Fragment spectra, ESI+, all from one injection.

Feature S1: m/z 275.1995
{55.055, 41} C4H7+,{67.055, 124} C5H7+,{69.070, 147} C5H9+,{81.070, 199} C6H9+,{91.054, 167} C7H7+,{91.927, 40},{93.070, 164} C7H9+,{95.086, 144} C7H11+,{105.070, 324} C8H9+,{107.085, 66} C8H11+,{119.085, 311} C9H11+,{121.101, 75},{123.081, 49} C8H11O+,{131.085, 86} C10H11+,{133.101, 373} C10H13+,{135.081, 46} C9H11O+,{145.101, 135} C11H13+,{147.117, 325} C11H15+,{156.081, 59},{159.092, 51},{159.117, 182} C12H15+,{161.132, 125} C12H17+,{163.112, 47} C11H15O+,{171.033, 263},{173.132, 54} C13H17+,{175.148, 54} C13H19+,{189.043, 453},{197.154, 40} C12H21O2+ loss of C6H6,{207.033, 716},{210.950, 56},{212.059, 55},{225.044, 268},{232.928, 47},{250.939, 50},{257.190, 58} C18H25O+ loss of H2O,{275.200, 1000} C18H27O2+ precursor.
Assignment: Composition C18H27O2+; not identified further. This scan alone may not settle the call. Retention time: 3.1 min.

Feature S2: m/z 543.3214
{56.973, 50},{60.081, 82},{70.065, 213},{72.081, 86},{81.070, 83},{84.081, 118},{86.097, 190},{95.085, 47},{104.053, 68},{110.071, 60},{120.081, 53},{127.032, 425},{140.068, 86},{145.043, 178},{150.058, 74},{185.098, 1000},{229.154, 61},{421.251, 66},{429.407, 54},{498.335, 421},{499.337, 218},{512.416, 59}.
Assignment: Fragments with one fitting formula: 120.081 C8H10N+, 86.097 C5H12N+, 84.081 C5H10N+, 81.070 C6H9+, 72.081 C4H10N+, 70.065 C4H8N+, 60.081 C3H10N+. Retention time: 3.0 min.

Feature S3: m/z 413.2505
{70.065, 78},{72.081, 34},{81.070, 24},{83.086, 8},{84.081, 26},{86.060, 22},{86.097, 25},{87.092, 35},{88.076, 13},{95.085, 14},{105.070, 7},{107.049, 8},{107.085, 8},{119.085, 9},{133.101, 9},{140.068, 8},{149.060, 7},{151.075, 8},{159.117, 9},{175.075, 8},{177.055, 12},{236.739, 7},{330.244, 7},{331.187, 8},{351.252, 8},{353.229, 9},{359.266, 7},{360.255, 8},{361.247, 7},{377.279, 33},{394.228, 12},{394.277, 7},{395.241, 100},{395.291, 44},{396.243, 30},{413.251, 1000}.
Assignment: Neutral losses: H2O to 395.241. Fragments with one fitting formula: 159.117 C12H15+, 133.101 C10H13+, 119.085 C9H11+, 107.085 C8H11+, 105.070 C8H9+, 95.085 C7H11+, 88.076 C4H10NO+, 87.092 C4H11N2+, 86.097 C5H12N+, 86.060 C4H8NO+, 84.081 C5H10N+, 83.086 C6H11+, 81.070 C6H9+, 72.081 C4H10N+, 70.065 C4H8N+. Retention time: 3.0 min.

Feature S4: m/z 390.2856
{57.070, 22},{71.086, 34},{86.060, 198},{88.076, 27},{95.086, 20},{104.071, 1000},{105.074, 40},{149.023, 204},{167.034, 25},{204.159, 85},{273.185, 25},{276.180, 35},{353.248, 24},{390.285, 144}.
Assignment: Fragments with one fitting formula: 104.071 C4H10NO2+, 86.060 C4H8NO+. Candidate ion formulas, none certain: C20H40NO6+ 0.41. Retention time: 3.1 min.

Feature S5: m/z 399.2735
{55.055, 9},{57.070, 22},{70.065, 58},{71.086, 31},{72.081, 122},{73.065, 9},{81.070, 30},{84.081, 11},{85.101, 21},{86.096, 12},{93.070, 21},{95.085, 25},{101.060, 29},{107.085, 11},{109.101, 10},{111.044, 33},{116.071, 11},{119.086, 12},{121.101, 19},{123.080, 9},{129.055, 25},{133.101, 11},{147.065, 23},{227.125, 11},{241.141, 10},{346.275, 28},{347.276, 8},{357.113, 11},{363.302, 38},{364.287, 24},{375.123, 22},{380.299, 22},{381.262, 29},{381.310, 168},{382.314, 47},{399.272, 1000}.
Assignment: Neutral losses: H2O to 381.262. Fragments with one fitting formula: 133.101 C10H13+, 119.086 C9H11+, 116.071 C5H10NO2+, 109.101 C8H13+, 107.085 C8H11+, 95.085 C7H11+, 93.070 C7H9+, 86.096 C5H12N+, 85.101 C6H13+, 84.081 C5H10N+, 81.070 C6H9+, 72.081 C4H10N+, 71.086 C5H11+, 70.065 C4H8N+, 57.070 C4H9+, 55.055 C4H7+. Retention time: 2.9 min.

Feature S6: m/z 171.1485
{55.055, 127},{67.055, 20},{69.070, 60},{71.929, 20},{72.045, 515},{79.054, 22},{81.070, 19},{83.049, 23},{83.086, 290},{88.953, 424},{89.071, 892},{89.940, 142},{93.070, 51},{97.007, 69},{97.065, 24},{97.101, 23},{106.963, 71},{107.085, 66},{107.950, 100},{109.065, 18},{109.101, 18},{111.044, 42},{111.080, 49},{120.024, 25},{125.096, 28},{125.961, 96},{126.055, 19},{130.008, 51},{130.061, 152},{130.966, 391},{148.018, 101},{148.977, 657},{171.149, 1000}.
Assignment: Composition C9H19N2O+; not identified further. Retention time: 3.0 min.

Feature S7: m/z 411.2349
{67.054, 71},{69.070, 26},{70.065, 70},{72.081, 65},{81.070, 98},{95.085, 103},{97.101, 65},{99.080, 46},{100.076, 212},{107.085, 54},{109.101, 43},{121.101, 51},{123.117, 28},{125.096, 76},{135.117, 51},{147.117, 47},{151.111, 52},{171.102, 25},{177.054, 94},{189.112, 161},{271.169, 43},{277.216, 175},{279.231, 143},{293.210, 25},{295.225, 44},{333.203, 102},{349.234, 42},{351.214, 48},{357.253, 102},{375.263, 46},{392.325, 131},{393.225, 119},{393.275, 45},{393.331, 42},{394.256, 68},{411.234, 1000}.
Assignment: Neutral losses: H2O to 393.225, C2H4O2 to 351.214. Fragments with one fitting formula: 147.117 C11H15+, 135.117 C10H15+, 123.117 C9H15+, 109.101 C8H13+, 107.085 C8H11+, 97.101 C7H13+, 95.085 C7H11+, 81.070 C6H9+, 72.081 C4H10N+, 70.065 C4H8N+, 69.070 C5H9+, 67.054 C5H7+. Retention time: 3.2 min.

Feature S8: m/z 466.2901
{67.054, 33} C5H7+,{69.070, 29} C5H9+,{70.065, 24} C4H8N+,{71.086, 22} C5H11+,{81.070, 101} C6H9+,{83.049, 21} C5H7O+,{84.081, 74} C5H10N+,{86.096, 28} C5H12N+,{93.070, 70} C7H9+,{95.049, 25} C6H7O+,{95.060, 34} C5H7N2+,{95.086, 96} C7H11+,{97.065, 26} C6H9O+,{98.984, 87},{99.080, 62} C6H11O+,{105.070, 27} C8H9+,{107.086, 27} C8H11+,{109.101, 74} C8H13+,{110.071, 346} C5H8N3+,{112.087, 32} C5H10N3+,{119.085, 83} C9H11+,{121.101, 34},{125.096, 29} C8H13O+,{131.085, 26} C10H11+,{133.101, 26} C10H13+,{139.111, 56} C9H15O+,{140.068, 29},{145.101, 24} C11H13+,{151.111, 27} C10H15O+,{155.107, 27} C9H15O2+,{156.077, 189} C6H10N3O2+,{173.021, 22},{277.215, 68} C18H29O2+,{420.286, 234} C23H38N3O4+ loss of CH2O2,{421.286, 63},{466.291, 1000} C24H40N3O6+ precursor.
Assignment: Best ion formula, uncertain: C24H40N3O6+. Retention time: 3.3 min.

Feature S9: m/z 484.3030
{67.054, 17},{69.070, 20},{70.065, 79} C4H8N+,{72.081, 42} C4H10N+,{81.070, 25},{83.060, 24},{83.086, 17},{84.081, 66} C5H10N+,{86.096, 53} C5H12N+,{93.070, 24},{95.061, 72} C5H7N2+,{95.085, 52} C7H11+,{109.101, 17},{110.071, 764} C5H8N3+,{112.087, 89} C5H10N3+,{116.070, 41} C5H10NO2+,{121.101, 24},{125.096, 18},{126.022, 214},{133.101, 21},{140.068, 258},{156.077, 558} C6H10N3O2+,{157.081, 17},{159.117, 17},{175.118, 22},{206.118, 23},{266.186, 21},{281.226, 17},{312.190, 81} C15H26N3O4+,{323.236, 56} C23H31O+,{338.206, 39} C17H28N3O4+,{384.213, 121} C18H30N3O6+,{385.216, 49},{438.296, 92} C23H40N3O5+ loss of CH2O2,{466.262, 40},{484.301, 1000} C24H42N3O7+ precursor.
Assignment: Best ion formula, uncertain: C24H42N3O7+. This scan alone may not settle the call. Retention time: 2.8 min.

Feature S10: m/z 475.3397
{70.065, 82} C4H8N+,{72.081, 46} C4H10N+,{83.086, 46} C6H11+,{84.081, 498} C5H10N+,{86.096, 144} C5H12N+,{109.101, 73} C8H13+,{120.080, 65} C8H10N+,{128.070, 231} C6H10NO2+,{128.107, 57} C7H14NO+,{130.050, 54} C5H8NO3+,{130.086, 465} C6H12NO2+,{139.112, 138} C9H15O+,{147.113, 255} C6H15N2O2+,{151.112, 81} C10H15O+,{155.106, 124} C9H15O2+,{163.112, 47} C11H15O+,{165.128, 83} C11H17O+,{173.117, 120} C9H17O3+,{189.124, 181} C8H17N2O3+,{193.123, 56} C12H17O2+,{211.132, 226} C12H19O3+,{219.149, 64} C13H19N2O+,{223.132, 62} C13H19O3+,{229.153, 55} C11H21N2O3+,{247.144, 51} C14H19N2O2+,{271.201, 348} C14H27N2O3+,{272.205, 46},{275.200, 170},{293.210, 1000},{294.213, 221},{311.221, 586} C18H31O4+,{312.224, 132},{343.222, 165} C17H31N2O5+,{344.225, 50},{457.327, 52} C24H45N2O6+ loss of H2O,{475.337, 85} C24H47N2O7+ precursor.
Assignment: Best ion formula, uncertain: C24H47N2O7+. Retention time: 2.8 min.

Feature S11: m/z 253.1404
{56.965, 30},{57.070, 29} C4H9+,{61.956, 26},{67.054, 47} C5H7+,{71.086, 37} C5H11+,{79.054, 51} C6H7+,{79.930, 22},{81.033, 28} C5H5O+,{81.070, 60} C6H9+,{83.912, 28},{85.065, 28} C5H9O+,{93.070, 54} C7H9+,{95.085, 114} C7H11+,{104.073, 27},{104.107, 279},{105.070, 37} C8H9+,{107.085, 48} C8H11+,{109.101, 70} C8H13+,{121.101, 96},{123.080, 31} C8H11O+,{131.085, 41} C10H11+,{190.086, 48},{208.098, 44},{209.047, 39},{213.031, 47},{217.122, 49},{222.036, 59},{235.132, 69} C12H20NaO3+ loss of H2O,{235.169, 64},{253.141, 1000} C12H22NaO4+ precursor.
Assignment: Best ion formula, uncertain: C12H22NaO4+. The call may need more than this one scan. Retention time: 3.2 min.

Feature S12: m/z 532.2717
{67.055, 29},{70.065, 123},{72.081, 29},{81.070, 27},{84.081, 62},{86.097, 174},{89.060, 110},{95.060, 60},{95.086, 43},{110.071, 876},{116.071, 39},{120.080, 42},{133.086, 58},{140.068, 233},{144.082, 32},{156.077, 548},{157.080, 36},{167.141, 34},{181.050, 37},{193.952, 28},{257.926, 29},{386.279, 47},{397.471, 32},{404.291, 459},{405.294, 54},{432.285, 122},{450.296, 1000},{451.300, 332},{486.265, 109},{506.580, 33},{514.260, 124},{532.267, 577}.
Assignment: Neutral losses: H2O to 514.260, CH2O2 to 486.265. Fragments with one fitting formula: 95.060 C5H7N2+, 89.060 C4H9O2+, 86.097 C5H12N+, 84.081 C5H10N+, 70.065 C4H8N+. Retention time: 3.0 min.

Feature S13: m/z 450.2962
{70.065, 27},{71.049, 20},{72.081, 20},{81.070, 42} C6H9+,{83.061, 26},{84.081, 66} C5H10N+,{95.060, 63} C5H7N2+,{95.085, 43} C7H11+,{99.080, 22},{107.085, 21},{110.071, 1000} C5H8N3+,{111.074, 23},{112.087, 51} C5H10N3+,{121.102, 24},{140.068, 292},{145.101, 21},{156.077, 621} C6H10N3O2+,{404.292, 23},{450.296, 968} C24H40N3O5+ precursor.
Assignment: Composition C24H40N3O5+; not identified further. Likely class: Carboxylic acids and derivatives. This scan alone may not settle the call. Retention time: 3.2 min.

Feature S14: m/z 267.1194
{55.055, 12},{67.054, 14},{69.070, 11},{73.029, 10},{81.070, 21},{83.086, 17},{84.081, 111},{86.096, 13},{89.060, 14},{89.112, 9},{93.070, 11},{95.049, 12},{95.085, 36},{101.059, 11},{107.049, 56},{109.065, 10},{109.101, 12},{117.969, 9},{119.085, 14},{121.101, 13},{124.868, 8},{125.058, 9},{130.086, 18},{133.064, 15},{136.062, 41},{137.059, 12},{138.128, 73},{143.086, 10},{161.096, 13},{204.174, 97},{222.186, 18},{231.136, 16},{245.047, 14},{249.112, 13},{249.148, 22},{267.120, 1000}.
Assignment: Fragments with one fitting formula: 143.086 C11H11+, 109.101 C8H13+, 95.085 C7H11+, 93.070 C7H9+, 89.060 C4H9O2+, 83.086 C6H11+, 81.070 C6H9+, 73.029 C3H5O2+, 69.070 C5H9+, 67.054 C5H7+, 55.055 C4H7+. Retention time: 3.0 min.

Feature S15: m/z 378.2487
{55.055, 225} C4H7+,{57.034, 265} C3H5O+,{67.054, 412} C5H7+,{69.070, 437} C5H9+,{70.065, 257},{72.081, 269},{79.054, 255} C6H7+,{81.034, 229} C5H5O+,{81.070, 1000} C6H9+,{83.086, 277} C6H11+,{85.065, 718} C5H9O+,{86.096, 316},{93.070, 634} C7H9+,{95.049, 741} C6H7O+,{95.086, 765} C7H11+,{97.065, 408} C6H9O+,{99.080, 289} C6H11O+,{107.085, 540} C8H11+,{109.065, 659} C7H9O+,{109.101, 644} C8H13+,{111.080, 475} C7H11O+,{119.086, 345} C9H11+,{120.081, 288},{121.101, 406},{123.117, 530} C9H15+,{125.096, 350} C8H13O+,{133.101, 245} C10H13+,{135.080, 409} C9H11O+,{135.116, 297} C10H15+,{137.132, 236} C10H17+,{147.117, 260} C11H15+,{149.132, 368} C11H17+,{153.091, 246} C9H13O2+,{173.117, 254} C9H17O3+,{289.179, 520} C18H25O3+ loss of H11NO4,{307.190, 351} C18H27O4+ loss of H9NO3.
Assignment: Composition C18H36NO7+; not identified further. This scan alone may not settle the call. Retention time: 2.8 min.

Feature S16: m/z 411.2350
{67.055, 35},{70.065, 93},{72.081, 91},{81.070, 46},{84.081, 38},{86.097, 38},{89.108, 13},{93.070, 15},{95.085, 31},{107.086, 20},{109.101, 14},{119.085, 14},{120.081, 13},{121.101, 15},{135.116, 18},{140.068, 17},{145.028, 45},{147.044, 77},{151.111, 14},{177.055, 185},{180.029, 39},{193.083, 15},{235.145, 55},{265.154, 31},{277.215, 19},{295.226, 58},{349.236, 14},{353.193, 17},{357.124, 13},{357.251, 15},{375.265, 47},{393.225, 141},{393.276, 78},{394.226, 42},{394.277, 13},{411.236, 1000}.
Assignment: Neutral losses: H2O to 393.225. Fragments with one fitting formula: 135.116 C10H15+, 120.081 C8H10N+, 119.085 C9H11+, 109.101 C8H13+, 107.086 C8H11+, 95.085 C7H11+, 93.070 C7H9+, 89.108 C4H13N2+, 86.097 C5H12N+, 84.081 C5H10N+, 81.070 C6H9+, 72.081 C4H10N+, 70.065 C4H8N+, 67.055 C5H7+. Retention time: 3.0 min.

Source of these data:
Organism: Mus musculus
MS platform: Q Exactive
Preparation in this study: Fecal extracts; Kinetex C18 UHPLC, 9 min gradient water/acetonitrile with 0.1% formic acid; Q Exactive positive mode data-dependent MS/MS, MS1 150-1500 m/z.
Material: feces
Method: C18 UHPLC, Q Exactive, positive mode
Strain: C57BL/6N
Study: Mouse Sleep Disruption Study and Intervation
